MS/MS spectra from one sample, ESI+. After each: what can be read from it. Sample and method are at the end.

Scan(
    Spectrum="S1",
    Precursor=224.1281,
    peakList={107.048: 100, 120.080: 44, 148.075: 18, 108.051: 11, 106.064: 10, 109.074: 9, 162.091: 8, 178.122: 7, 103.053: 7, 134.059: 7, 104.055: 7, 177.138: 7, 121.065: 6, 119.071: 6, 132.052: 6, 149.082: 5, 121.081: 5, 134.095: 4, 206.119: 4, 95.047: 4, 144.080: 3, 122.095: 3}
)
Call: Tentative composition C12H18NO3+. (p = 0.80). Observed at 4.3 min.
Peaks: m/z 178.122 C11H16NO+ loss of CH2O2 | m/z 162.091 C10H12NO+ loss of C2H6O2 | m/z 148.075 C9H10NO+ loss of C3H8O2 | m/z 134.095 C9H12N+ loss of C3H6O3 | m/z 134.059 C8H8NO+ loss of C4H10O2 | m/z 121.065 C8H9O+ loss of C4H9NO2 | m/z 120.080 C8H10N+ loss of C4H8O3 | m/z 119.071 C5H11O3+ loss of C7H7N | m/z 107.048 C7H7O+ loss of C5H11NO2 | m/z 106.064 C7H8N+ loss of C5H10O3 | m/z 103.053 C8H7+ loss of C4H11NO3

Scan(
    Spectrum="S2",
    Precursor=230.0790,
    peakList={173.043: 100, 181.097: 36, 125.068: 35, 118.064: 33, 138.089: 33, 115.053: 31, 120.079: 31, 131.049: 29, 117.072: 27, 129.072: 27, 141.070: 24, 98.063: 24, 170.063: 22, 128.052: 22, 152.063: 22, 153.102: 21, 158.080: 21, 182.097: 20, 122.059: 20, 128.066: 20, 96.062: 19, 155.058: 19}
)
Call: No confident match or formula. Observed at 4.7 min.

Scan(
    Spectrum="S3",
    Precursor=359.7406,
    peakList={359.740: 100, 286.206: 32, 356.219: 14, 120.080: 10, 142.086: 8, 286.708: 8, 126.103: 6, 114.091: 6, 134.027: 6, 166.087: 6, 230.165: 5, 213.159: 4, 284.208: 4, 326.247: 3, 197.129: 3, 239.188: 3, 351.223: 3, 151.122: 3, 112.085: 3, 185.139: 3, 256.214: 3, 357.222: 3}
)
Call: No annotation. Observed at 4.8 min.

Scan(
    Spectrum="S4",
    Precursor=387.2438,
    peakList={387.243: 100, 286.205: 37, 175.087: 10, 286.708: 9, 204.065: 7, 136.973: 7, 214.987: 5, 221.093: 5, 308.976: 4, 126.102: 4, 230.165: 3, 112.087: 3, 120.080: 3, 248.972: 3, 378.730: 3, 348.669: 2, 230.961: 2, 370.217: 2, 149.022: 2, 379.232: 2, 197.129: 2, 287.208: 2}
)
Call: Tentative formulas, best first: C19H35N2O6+ 0.23; C26H31N2O+ 0.09. Observed at 4.4 min.

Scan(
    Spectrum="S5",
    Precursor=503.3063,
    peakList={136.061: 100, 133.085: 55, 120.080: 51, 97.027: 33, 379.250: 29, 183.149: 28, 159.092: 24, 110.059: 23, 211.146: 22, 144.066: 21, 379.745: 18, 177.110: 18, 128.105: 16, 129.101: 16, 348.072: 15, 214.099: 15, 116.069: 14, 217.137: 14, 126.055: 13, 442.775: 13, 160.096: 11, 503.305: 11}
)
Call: By mass alone: 116.069 C5H10NO2+. Observed at 4.9 min.

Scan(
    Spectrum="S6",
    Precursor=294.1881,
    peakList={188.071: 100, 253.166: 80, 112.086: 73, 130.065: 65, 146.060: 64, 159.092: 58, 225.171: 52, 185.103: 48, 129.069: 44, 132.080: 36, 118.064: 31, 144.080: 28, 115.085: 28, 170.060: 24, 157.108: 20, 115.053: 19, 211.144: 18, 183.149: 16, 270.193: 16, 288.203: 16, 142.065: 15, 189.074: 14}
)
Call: By mass alone: 115.085 C5H11N2O+. Observed at 4.9 min.

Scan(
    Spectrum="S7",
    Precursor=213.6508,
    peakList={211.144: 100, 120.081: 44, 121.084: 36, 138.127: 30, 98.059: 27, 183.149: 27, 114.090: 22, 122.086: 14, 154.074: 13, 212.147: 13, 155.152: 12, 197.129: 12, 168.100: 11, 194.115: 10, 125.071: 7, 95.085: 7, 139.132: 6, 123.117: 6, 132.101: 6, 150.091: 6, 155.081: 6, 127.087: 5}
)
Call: Not annotated. Observed at 4.5 min.

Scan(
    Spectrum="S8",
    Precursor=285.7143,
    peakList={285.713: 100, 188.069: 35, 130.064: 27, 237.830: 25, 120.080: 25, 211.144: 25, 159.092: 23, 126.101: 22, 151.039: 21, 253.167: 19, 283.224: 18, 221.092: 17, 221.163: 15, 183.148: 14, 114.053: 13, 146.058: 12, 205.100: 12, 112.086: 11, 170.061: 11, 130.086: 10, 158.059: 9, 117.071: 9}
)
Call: Unassigned. Observed at 4.7 min.

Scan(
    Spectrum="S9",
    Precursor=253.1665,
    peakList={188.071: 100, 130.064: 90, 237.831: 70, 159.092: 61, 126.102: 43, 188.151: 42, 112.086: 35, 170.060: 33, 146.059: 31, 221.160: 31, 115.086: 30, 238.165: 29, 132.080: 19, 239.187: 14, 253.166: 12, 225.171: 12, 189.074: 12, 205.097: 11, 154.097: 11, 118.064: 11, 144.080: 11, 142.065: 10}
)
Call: Precursor loses CO to 225.171. By mass alone: 115.086 C5H11N2O+. Observed at 4.8 min.

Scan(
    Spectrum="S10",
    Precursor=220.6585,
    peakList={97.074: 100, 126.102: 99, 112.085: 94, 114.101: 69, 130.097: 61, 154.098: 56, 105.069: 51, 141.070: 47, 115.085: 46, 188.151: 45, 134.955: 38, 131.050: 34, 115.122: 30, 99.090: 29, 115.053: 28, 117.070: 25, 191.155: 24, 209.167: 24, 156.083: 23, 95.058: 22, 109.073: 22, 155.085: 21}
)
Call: Unknown. Observed at 4.7 min.

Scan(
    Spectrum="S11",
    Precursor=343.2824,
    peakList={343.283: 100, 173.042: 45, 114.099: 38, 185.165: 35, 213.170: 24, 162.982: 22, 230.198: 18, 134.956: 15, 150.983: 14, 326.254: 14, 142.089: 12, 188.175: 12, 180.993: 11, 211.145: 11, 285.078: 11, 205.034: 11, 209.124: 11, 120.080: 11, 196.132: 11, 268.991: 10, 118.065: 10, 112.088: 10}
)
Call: Tentative composition C16H35N6O2+. This scan alone may not settle the call. Observed at 5.0 min.

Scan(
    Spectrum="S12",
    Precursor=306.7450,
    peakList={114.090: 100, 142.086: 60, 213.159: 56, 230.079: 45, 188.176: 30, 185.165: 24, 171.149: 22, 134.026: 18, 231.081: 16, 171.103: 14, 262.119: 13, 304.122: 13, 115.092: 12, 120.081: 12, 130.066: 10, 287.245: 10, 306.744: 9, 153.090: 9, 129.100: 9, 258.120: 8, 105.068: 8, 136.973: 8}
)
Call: Unassigned. Observed at 4.6 min.

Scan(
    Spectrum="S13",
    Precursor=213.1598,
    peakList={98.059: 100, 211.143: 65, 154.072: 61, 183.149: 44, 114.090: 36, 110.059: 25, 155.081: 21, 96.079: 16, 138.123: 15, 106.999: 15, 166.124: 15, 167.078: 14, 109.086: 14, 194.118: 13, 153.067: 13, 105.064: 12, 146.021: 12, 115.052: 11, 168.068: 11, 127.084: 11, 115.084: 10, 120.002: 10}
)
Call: Precursor loses CH2O to 183.149. By mass alone: 115.084 C5H11N2O+. Tentative formulas, best first: C11H21N2O2+ 0.21. Observed at 4.8 min.

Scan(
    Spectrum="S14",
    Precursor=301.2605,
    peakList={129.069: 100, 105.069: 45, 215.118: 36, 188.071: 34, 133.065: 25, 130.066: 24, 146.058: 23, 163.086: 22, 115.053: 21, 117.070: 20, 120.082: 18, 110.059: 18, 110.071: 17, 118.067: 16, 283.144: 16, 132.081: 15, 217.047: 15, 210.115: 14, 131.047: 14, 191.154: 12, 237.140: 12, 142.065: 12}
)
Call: No confident match or formula. Observed at 4.8 min.

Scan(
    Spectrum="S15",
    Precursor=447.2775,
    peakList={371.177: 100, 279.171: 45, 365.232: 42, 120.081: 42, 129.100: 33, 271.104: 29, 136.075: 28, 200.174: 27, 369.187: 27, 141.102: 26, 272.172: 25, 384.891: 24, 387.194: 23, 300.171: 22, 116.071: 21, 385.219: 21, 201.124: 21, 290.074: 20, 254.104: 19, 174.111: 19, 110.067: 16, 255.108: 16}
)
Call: By mass alone: 120.081 C8H10N+, 116.071 C5H10NO2+. Observed at 4.2 min.

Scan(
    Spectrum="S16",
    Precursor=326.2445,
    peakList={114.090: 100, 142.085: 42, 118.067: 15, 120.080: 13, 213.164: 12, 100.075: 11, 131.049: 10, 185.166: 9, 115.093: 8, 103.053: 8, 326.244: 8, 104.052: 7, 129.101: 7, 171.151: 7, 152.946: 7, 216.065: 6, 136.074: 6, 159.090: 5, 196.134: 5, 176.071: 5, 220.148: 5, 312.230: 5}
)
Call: Tentative formulas, best first: C15H37NO4P+ 0.12. Observed at 4.8 min.

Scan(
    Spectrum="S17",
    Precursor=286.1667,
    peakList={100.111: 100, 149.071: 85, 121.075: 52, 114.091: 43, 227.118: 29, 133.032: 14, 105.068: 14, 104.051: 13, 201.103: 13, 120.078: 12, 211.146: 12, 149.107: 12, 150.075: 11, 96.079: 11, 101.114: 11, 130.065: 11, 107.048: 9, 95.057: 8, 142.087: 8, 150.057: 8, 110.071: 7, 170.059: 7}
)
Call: Tentative composition C15H20N5O+. This scan alone may not settle the call. (p = 0.64). Observed at 4.4 min.
Peaks: m/z 227.118 C14H15N2O+ loss of CH5N3 | m/z 201.103 C12H13N2O+ loss of C3H7N3 | m/z 170.059 C11H8NO+ loss of C4H12N4 | m/z 149.107 C9H13N2+ loss of C6H7N3O | m/z 149.071 C8H9N2O+ loss of C7H11N3 | m/z 130.065 C9H8N+ loss of C6H12N4O | m/z 121.075 C7H9N2+ loss of C8H11N3O | m/z 114.091 C6H12NO+ loss of C9H8N4 | m/z 110.071 C5H8N3+ loss of C10H12N2O | m/z 107.048 C7H7O+ loss of C8H13N5 | m/z 105.068 C8H9+ loss of C7H11N5O | m/z 100.111 C6H14N+ loss of C9H6N4O | m/z 96.079 C6H10N+ loss of C9H10N4O

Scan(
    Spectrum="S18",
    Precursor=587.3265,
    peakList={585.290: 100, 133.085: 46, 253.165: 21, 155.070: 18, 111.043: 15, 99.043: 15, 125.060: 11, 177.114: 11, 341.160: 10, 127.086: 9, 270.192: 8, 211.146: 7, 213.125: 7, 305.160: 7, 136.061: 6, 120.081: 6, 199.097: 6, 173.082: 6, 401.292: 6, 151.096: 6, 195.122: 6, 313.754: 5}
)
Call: Tentative composition C26H51O14+. This scan alone may not settle the call. (p = 0.72). Observed at 4.9 min.
Peaks: m/z 401.292 C22H41O6+ loss of C4H10O8 | m/z 305.160 C14H25O7+ | m/z 253.165 C11H25O6+ | m/z 213.125 C15H17O+ | m/z 211.146 C16H19+ | m/z 199.097 C10H15O4+ | m/z 195.122 C8H19O5+ | m/z 155.070 C8H11O3+ | m/z 151.096 C6H15O4+ | m/z 133.085 C6H13O3+ | m/z 125.060 C7H9O2+ | m/z 111.043 C6H7O2+ | m/z 99.043 C5H7O2+

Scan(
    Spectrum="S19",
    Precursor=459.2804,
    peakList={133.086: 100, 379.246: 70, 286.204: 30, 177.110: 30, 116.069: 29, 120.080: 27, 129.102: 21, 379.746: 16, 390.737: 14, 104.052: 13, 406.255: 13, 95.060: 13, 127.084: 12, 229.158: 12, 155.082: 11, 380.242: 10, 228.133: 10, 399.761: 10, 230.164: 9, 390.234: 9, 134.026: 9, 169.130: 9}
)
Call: By mass alone: 116.069 C5H10NO2+. Tentative formulas, best first: C26H39N2O5+ 0.09. Observed at 4.7 min.

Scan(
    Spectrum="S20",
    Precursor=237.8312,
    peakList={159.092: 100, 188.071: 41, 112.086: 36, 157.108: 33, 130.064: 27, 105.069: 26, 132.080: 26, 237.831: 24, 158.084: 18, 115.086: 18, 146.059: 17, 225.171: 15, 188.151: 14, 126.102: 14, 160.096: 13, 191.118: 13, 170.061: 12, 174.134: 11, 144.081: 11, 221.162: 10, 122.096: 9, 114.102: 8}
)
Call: Not annotated. Observed at 4.7 min.

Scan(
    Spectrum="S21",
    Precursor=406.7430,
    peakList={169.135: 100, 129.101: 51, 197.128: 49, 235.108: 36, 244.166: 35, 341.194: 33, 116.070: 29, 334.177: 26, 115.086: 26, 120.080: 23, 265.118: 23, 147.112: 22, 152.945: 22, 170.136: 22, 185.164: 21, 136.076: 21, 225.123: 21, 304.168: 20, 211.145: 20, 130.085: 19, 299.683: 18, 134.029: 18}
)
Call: By mass alone: 116.070 C5H10NO2+, 115.086 C5H11N2O+. Observed at 4.4 min.

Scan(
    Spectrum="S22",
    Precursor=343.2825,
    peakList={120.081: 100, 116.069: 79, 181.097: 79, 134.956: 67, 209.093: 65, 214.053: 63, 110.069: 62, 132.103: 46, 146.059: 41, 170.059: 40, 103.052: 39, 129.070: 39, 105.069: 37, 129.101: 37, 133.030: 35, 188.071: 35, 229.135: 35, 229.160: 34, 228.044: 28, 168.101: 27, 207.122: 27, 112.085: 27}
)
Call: By mass alone: 116.069 C5H10NO2+. Observed at 4.3 min.

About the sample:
Sample origin: Photorhabdus or Xenorhabdus
Acquired on: impact
Preparation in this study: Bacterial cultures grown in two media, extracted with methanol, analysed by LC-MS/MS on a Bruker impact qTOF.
Material: bacterial culture extract
Method: Bruker impact qTOF LC-MS/MS
Extract: methanol
Title: PhotoXeno Thai screen
Keywords: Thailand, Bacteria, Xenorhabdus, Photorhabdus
